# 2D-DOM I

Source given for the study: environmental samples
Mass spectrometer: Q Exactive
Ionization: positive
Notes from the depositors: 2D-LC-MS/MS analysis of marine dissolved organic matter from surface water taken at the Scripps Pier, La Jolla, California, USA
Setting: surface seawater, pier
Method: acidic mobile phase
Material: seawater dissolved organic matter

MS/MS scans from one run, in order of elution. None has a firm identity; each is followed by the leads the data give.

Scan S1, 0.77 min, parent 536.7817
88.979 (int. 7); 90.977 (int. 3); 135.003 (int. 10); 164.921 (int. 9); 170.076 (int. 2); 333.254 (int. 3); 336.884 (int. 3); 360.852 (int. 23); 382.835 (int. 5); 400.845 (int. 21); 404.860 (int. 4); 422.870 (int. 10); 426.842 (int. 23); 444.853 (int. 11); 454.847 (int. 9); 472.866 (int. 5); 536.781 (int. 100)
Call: Reads as inorganic or metal-containing ion. Estimated probability 0.80.

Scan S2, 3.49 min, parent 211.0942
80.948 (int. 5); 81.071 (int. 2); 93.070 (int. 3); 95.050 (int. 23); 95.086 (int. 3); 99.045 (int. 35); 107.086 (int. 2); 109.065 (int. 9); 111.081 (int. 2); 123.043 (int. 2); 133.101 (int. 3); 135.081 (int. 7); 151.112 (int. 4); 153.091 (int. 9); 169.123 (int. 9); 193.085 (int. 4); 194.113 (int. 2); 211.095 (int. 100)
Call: Best ion formula, uncertain: C9H16NaO4+. Estimated probability 0.77.
Fragment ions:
  211.095: C9H16NaO4+ precursor
  153.091: C9H13O2+
  135.081: C9H11O+
  111.081: C7H11O+
  109.065: C7H9O+
  107.086: C8H11+
  99.045: C5H7O2+
  95.086: C7H11+
  95.050: C6H7O+
  93.070: C7H9+
  81.071: C6H9+

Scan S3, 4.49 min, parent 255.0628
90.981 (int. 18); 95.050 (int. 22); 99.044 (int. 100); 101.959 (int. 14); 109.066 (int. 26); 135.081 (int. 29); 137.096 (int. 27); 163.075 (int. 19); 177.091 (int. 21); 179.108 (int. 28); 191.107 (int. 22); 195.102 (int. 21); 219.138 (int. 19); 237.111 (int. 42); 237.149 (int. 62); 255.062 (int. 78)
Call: Ion formula C10H16KO5+; adduct and structure open. This ion alone may not settle the call.

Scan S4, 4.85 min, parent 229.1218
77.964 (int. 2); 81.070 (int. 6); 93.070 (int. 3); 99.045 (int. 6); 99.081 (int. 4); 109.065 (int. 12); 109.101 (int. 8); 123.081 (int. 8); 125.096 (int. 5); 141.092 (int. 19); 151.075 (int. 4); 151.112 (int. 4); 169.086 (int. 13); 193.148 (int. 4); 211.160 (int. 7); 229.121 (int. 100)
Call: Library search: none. No formula scored well. Losses from the precursor: C6H6 to 151.075. Low-mass fragments fit 151.112 C10H15O+, 141.092 C8H13O2+, 123.081 C8H11O+, 109.101 C8H13+, 109.065 C7H9O+, 99.081 C6H11O+, 99.045 C5H7O2+, 93.070 C7H9+, 81.070 C6H9+.

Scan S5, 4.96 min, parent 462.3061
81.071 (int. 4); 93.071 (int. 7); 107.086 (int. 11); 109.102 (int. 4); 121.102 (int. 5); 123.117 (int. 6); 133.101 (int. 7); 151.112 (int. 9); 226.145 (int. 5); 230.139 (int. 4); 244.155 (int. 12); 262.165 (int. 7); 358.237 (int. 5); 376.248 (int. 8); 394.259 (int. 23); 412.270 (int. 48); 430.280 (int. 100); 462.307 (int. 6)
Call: Ion C23H44NO8+, likely [M+H]+ of C23H43NO8; structure open. Estimated probability 0.85.
Fragment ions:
  462.307: C23H44NO8+ precursor
  430.280: C22H40NO7+
  412.270: C22H38NO6+
  394.259: C22H36NO5+
  376.248: C22H34NO4+
  358.237: C22H32NO3+
  262.165: C12H24NO5+
  244.155: C12H22NO4+
  230.139: C11H20NO4+
  226.145: C12H20NO3+
  151.112: C10H15O+
  133.101: C10H13+
  123.117: C9H15+
  121.102: C9H13+
  107.086: C8H11+
  93.071: C7H9+
  81.071: C6H9+

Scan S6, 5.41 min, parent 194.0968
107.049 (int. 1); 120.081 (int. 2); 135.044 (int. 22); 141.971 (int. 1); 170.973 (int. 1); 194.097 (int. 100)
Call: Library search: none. No formula scored well.

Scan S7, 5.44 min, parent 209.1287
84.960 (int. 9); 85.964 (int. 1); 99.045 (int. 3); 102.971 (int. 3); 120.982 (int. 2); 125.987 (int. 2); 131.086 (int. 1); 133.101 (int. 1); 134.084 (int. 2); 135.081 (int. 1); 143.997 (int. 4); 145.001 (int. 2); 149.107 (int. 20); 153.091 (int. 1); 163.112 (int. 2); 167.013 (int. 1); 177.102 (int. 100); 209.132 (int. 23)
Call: Best ion formula, uncertain: C11H17N2O2+. Estimated probability 0.82.
Fragment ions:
  177.102: C10H13N2O+
  149.107: C9H13N2+

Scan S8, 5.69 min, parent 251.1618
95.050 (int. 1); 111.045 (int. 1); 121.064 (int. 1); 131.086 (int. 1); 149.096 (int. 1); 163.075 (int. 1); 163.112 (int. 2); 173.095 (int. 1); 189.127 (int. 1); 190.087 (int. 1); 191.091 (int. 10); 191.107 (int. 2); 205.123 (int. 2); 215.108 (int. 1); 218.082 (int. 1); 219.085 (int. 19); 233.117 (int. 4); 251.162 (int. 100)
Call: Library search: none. No formula scored well.
